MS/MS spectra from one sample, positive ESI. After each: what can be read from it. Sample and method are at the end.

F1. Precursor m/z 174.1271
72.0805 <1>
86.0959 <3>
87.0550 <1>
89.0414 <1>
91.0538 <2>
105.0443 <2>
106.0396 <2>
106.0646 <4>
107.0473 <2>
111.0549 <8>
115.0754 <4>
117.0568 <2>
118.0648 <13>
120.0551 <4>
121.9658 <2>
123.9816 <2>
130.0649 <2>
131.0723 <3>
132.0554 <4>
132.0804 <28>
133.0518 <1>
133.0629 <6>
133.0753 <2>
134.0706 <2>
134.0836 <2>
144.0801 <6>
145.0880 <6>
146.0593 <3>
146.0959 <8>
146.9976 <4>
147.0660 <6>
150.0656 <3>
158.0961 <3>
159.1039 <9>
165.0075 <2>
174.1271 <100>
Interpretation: [M+H]+ of C12H15N; best candidate, uncertain: 2,2,4-Trimethyl-1,2-dihydroquinoline, CC1=CC(C)(C)Nc2ccccc21. Elutes at 5.3 min.
Peak assignments: 174.1271: C12H16N+ precursor | 159.1039: C11H13N+• | 158.0961: C11H12N+ (CH4 lost) | 146.0959: C10H12N+ (C2H4 lost) | 145.0880: C10H11N+• | 144.0801: C10H10N+ (C2H6 lost) | 132.0804: C9H10N+ (C3H6 lost) | 131.0723: C9H9N+• | 130.0649: C9H8N+ (C3H8 lost) | 118.0648: C8H8N+ (C4H8 lost) | 106.0646: C7H8N+ (C5H8 lost) | 91.0538: C7H7+ (C5H9N lost) | 86.0959: C5H12N+ (C7H4 lost)
Chance of each structure for C12H15N [M+H]+: 2,2,4-Trimethyl-1,2-dihydroquinoline, CC1=CC(C)(C)Nc2ccccc21, p=0.58 | 1-ethenyl-7-methyl-5,6,7,8-tetrahydroisoquinoline, C=Cc1nccc2c1CC(C)CC2, p=0.04 | 3-methyl-2-prop-1-en-2-yl-2,3-dihydro-1H-indole, C=C(C)C1Nc2ccccc2C1C, p=0.03 | other, p=0.35

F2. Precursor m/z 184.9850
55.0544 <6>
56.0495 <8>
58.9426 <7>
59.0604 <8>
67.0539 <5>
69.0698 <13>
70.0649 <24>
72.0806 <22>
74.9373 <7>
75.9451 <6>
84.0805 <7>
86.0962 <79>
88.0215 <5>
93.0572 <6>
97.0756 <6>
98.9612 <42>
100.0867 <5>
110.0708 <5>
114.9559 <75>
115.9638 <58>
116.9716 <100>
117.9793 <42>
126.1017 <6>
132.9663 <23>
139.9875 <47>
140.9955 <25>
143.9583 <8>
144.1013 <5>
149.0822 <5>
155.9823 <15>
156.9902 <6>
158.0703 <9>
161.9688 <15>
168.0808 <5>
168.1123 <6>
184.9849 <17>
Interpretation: Likely inorganic or metal-containing ion. Elutes at 5.3 min.

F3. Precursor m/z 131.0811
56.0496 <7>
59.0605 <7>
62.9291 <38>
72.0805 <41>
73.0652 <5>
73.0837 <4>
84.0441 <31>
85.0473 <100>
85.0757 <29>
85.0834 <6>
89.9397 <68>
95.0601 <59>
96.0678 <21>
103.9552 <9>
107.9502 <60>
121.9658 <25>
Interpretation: Tentative composition C5H11N2O2+. Elutes at 5.3 min.

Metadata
Source: Mus musculus
MS platform: Q Exactive
Preparation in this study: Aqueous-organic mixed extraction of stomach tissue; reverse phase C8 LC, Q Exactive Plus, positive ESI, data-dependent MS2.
Material: stomach tissue
Method: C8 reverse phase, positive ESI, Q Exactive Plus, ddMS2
Study: Mice GIMap Stomach Positive
MassIVE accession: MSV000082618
